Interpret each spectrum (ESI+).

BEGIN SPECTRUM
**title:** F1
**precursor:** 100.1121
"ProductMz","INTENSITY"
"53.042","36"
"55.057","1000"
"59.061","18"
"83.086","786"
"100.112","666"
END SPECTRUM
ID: The ion is C6H14N+. tR 7 s.

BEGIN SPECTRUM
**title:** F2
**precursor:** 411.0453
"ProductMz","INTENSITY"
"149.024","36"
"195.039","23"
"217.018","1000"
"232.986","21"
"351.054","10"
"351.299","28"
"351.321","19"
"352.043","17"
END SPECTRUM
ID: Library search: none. Ranked ion formulas (unconfirmed): C12H16N2O12P+, score 0.08. tR 191 s.

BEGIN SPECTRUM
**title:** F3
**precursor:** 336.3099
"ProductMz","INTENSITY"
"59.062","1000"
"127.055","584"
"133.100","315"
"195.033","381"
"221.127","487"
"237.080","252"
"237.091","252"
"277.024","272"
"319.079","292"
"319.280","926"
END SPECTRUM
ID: Tentative composition C18H42NO4+. This spectrum alone may not be enough to confirm it. tR 53 s.

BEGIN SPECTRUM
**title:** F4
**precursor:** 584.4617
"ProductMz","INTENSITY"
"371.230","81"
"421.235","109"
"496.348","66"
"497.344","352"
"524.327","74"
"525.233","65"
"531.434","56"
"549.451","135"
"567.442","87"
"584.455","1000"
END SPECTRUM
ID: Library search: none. Formula: undetermined. tR 98 s.

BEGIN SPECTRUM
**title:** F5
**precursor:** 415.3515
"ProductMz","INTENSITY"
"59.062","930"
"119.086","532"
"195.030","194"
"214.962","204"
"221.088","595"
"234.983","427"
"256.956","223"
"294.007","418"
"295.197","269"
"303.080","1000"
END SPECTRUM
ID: The ion is C23H47N2O4+. This ion alone may not settle the call. tR 179 s.

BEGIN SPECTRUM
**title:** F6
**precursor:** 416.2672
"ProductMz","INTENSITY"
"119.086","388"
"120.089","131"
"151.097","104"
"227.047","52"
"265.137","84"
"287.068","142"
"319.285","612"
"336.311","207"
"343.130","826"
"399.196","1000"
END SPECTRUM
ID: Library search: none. Formula: undetermined. Precursor loses SO3 to 336.311. By mass alone: 119.086 C9H11+. tR 61 s.

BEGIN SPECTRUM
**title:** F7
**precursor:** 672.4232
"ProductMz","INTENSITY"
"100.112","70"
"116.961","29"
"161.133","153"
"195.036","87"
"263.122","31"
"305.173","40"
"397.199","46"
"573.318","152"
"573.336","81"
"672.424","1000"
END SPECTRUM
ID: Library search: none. Formula: undetermined. By mass alone: 161.133 C12H17+, 100.112 C6H14N+. tR 193 s.

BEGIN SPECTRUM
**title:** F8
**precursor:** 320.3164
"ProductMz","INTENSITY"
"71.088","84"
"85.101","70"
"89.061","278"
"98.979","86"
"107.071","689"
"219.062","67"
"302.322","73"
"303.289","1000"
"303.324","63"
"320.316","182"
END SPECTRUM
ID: [M+NH4]+ of C18H38O3; a weak lead is 2-(2-tetradecoxyethoxy)ethanol, CCCCCCCCCCCCCCOCCOCCO or something close to it. tR 176 s.
Assigned peaks: 85.101 C6H13+ | 107.071 C4H11O3+ | 303.289 C18H39O3+ (loss of NH3) | 320.316 C18H42NO3+ precursor
Structure candidates for C18H38O3 [M+NH4]+, most likely first: 2-(2-tetradecoxyethoxy)ethanol, CCCCCCCCCCCCCCOCCOCCO (0.60) | something else (0.40)

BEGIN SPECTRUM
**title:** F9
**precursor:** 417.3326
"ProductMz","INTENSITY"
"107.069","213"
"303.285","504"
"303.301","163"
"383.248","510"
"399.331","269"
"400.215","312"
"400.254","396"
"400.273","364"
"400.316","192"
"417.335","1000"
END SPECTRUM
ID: The ion is C27H45O3+. A better scan would help confirm this. Much of the strong signal is not assigned to this ion. tR 77 s.

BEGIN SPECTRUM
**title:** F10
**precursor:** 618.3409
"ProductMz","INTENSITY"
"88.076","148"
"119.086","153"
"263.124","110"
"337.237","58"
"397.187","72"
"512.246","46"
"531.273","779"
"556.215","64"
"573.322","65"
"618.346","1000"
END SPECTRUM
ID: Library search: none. Formula: undetermined. By mass alone: 119.086 C9H11+, 88.076 C4H10NO+. tR 187 s.

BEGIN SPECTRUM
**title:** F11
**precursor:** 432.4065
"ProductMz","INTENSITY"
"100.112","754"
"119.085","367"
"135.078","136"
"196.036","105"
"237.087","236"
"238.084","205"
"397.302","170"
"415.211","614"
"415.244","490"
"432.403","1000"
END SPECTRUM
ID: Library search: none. Formula: undetermined. By mass alone: 100.112 C6H14N+. tR 143 s.

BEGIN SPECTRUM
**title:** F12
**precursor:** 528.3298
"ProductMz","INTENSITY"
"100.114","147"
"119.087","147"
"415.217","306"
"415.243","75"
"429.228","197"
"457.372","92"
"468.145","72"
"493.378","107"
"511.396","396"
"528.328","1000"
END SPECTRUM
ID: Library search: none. Formula: undetermined. By mass alone: 100.114 C6H14N+. tR 55 s.

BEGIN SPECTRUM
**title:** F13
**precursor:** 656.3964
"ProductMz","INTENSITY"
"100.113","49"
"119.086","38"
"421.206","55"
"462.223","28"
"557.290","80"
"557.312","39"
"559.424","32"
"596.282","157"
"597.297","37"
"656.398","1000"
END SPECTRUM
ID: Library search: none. Formula: undetermined. By mass alone: 119.086 C9H11+, 100.113 C6H14N+. tR 113 s.

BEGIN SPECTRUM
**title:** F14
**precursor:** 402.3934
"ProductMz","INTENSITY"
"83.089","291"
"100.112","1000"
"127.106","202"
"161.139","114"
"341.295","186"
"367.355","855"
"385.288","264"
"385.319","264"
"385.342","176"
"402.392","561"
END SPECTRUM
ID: Tentative composition C24H52NO3+. tR 176 s.
Assigned peaks: 100.112 C6H14N+ | 367.355 C24H47O2+ (loss of H2O + NH3) | 402.392 C24H52NO3+ precursor
Structure candidates for C24H48O3 [M+NH4]+, most likely first: 24-hydroxytetracosanoate, O=C(O)CCCCCCCCCCCCCCCCCCCCCCCO (0.10) | 5-hydroxytetracosanoic acid, CCCCCCCCCCCCCCCCCCCC(O)CCCC(=O)O (0.07) | hydroxytetracosanoate, CCCCCCCCCCCCCCCCCCCCCCC(O)C(=O)O (0.03) | something else (0.80)

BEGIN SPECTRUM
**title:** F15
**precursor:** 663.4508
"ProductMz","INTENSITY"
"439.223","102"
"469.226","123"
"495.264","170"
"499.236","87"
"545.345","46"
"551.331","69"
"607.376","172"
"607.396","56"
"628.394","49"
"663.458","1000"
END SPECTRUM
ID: Tentative composition C42H64O4P+. tR 180 s.

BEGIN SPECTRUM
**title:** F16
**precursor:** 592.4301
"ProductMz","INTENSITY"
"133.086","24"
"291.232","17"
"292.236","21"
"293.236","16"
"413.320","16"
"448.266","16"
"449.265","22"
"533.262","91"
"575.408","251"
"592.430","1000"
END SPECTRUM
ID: Tentative composition C31H60NO9+. What was isolated is the M+2 isotope of that ion. tR 86 s.

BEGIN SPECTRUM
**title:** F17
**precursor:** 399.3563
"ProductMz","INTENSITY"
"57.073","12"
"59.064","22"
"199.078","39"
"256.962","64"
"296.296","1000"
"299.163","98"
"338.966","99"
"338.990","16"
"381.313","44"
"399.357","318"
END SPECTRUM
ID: Likely pendecamaine, CCCCCCCCCCCCCCCC(=O)NCCC[N+](C)(C)CC(=O)[O-] or a close isomer (C23H46N2O3, [M+H]+). Class: Carboxylic acids and derivatives. tR 96 s.
Assigned peaks: 296.296 C19H38NO+ (loss of C4H9NO2) | 399.357 C23H47N2O3+ precursor
Structure candidates for C23H46N2O3 [M+H]+, most likely first: pendecamaine, CCCCCCCCCCCCCCCC(=O)NCCC[N+](C)(C)CC(=O)[O-] (0.78) | something else (0.22)

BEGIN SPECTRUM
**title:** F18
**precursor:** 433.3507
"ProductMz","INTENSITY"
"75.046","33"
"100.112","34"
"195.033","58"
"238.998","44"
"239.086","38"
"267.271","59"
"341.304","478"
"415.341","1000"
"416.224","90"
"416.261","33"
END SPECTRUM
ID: Ion C24H49O6+, likely [M+H]+ of C24H48O6; structure open. A better scan would help confirm this. tR 207 s.
Assigned peaks: 341.304 C21H41O3+ (loss of C3H8O3) | 415.341 C24H47O5+ (loss of H2O)
Structure candidates for C24H48O6 [M+H]+, most likely first: 3-(2,3-Dihydroxypropoxy)-2-hydroxypropyl stearate, CCCCCCCCCCCCCCCCCC(=O)OCC(O)COCC(O)CO (0.25) | CC(C)CCCCCCCCCCCCCCC(=O)OCC(O)COCC(O)CO (0.09) | something else (0.66)

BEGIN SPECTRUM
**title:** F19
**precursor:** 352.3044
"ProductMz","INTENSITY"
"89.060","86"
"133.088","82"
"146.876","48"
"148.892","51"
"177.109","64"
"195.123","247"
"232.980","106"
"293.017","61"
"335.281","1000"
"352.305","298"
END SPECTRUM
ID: Ion C18H42NO5+, likely [M+NH4]+ of C18H38O5; structure open. Class: Organooxygen compounds. tR 76 s.
Assigned peaks: 195.123 C8H19O5+ (loss of C10H23N) | 335.281 C18H39O5+ (loss of NH3) | 352.305 C18H42NO5+ precursor
Structure candidates for C18H38O5 [M+NH4]+, most likely first: 2-[2-[2-(2-decoxyethoxy)ethoxy]ethoxy]ethanol, CCCCCCCCCCOCCOCCOCCOCCO (0.49) | 2-[2-[2-[2-(8-methylnonoxy)ethoxy]ethoxy]ethoxy]ethanol, CC(C)CCCCCCCOCCOCCOCCOCCO (0.04) | something else (0.47)

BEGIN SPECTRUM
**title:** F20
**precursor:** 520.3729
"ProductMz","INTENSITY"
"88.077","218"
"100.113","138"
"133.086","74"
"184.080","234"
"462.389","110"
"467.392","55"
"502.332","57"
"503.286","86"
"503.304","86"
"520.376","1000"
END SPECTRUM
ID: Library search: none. Formula: undetermined. By mass alone: 100.113 C6H14N+, 88.077 C4H10NO+. tR 205 s.

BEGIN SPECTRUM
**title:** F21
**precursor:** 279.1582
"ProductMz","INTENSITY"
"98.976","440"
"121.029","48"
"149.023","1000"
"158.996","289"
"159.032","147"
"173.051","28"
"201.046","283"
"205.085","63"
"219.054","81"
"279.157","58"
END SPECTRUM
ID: Probably not a sample metabolite as such: calcium adduct ion, CaC10H27N2O4+. tR 74 s.

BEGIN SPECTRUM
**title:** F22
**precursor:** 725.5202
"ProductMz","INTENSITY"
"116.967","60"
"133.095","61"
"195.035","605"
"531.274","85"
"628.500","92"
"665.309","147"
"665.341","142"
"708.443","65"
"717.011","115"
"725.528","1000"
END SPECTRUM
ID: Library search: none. Formula: undetermined. tR 206 s.

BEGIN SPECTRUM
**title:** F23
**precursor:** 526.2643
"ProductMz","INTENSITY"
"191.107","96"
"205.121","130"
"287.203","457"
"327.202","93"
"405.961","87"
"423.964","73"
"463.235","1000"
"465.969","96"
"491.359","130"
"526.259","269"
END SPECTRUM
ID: Ion C26H40NO10+, likely [M+NH4]+ of C26H36O10; structure open. A better scan would help confirm this. tR 34 s.
Assigned peaks: 191.107 C12H15O2+ | 205.121 C13H17O2+ | 287.203 C19H27O2+ | 327.202 C14H31O8+ (loss of C12H9NO2) | 463.235 C25H35O8+ (loss of CH5NO2)

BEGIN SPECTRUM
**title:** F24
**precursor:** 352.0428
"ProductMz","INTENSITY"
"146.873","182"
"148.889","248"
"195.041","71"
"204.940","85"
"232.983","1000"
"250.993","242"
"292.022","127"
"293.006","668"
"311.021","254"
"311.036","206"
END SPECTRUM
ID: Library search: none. Ranked ion formulas (unconfirmed): C10H14N3O9S+, score 0.14. Precursor loses C2H4O2 to 292.022. tR 240 s.

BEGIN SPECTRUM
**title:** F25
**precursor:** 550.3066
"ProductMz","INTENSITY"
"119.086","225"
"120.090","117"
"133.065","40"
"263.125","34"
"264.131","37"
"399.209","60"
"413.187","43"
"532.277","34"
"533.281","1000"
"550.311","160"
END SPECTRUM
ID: Tentative composition C33H42NO6+. What was isolated is the M+2 isotope of that ion. tR 135 s.

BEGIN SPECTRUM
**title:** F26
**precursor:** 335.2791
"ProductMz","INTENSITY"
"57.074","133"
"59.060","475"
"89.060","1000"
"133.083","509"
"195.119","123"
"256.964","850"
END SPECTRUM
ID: Ion C18H39O5+, likely [M+H]+ of C18H38O5; structure open. tR 76 s.

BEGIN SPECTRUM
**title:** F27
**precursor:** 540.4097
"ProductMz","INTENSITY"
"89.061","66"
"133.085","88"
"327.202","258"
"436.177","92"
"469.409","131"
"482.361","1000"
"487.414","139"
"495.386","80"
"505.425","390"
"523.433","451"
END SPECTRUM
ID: Tentative composition C27H58NO9+. This spectrum alone may not be enough to confirm it. tR 120 s.

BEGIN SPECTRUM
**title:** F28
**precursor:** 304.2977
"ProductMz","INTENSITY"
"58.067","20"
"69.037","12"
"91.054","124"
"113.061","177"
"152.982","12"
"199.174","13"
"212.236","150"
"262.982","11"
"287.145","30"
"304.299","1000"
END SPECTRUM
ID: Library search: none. Formula: undetermined. By mass alone: 91.054 C7H7+. Often a marker: 91.054 (benzyl or tropylium); isomers are possible. tR 63 s.

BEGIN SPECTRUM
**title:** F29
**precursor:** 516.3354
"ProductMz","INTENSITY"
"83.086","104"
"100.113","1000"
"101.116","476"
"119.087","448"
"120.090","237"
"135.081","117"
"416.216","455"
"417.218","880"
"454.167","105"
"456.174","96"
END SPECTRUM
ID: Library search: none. Formula: undetermined. By mass alone: 119.087 C9H11+, 100.113 C6H14N+, 83.086 C6H11+. tR 49 s.

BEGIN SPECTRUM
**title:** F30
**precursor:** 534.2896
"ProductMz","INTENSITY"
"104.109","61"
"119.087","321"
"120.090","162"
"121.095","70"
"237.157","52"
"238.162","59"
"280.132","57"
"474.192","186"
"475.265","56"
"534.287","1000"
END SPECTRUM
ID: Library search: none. Formula: undetermined. By mass alone: 119.087 C9H11+. tR 137 s.

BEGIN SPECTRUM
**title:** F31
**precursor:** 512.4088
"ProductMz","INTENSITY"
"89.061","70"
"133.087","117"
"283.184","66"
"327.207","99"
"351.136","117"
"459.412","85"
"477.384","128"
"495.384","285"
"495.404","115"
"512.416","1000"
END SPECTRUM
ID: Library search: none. Formula: undetermined. Precursor loses NH3 to 495.384. tR 59 s.

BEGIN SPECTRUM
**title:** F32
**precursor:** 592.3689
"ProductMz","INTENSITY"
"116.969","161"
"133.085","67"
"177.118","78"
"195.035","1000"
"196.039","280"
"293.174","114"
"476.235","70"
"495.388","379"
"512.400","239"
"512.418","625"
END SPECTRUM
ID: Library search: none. Formula: undetermined. Precursor loses SO3 to 512.418. tR 67 s.

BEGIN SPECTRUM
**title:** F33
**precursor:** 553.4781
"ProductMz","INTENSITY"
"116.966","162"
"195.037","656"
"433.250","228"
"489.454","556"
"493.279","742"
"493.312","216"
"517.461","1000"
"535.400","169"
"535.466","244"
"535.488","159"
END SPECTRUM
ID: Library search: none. Formula: undetermined. Precursor loses 2 H2O to 517.461. tR 256 s.

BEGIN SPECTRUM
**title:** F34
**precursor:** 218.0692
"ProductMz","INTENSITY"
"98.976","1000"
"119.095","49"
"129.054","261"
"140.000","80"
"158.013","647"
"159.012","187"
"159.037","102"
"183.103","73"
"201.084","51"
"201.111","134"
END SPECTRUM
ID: Probably not a sample metabolite as such: calcium adduct ion, CaC7H16NO4+. tR 189 s.

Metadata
Organism or sample type: Homo sapiens
Clinical group: healthy control
Method: positive mode QTOF
Material: fasted plasma
Project: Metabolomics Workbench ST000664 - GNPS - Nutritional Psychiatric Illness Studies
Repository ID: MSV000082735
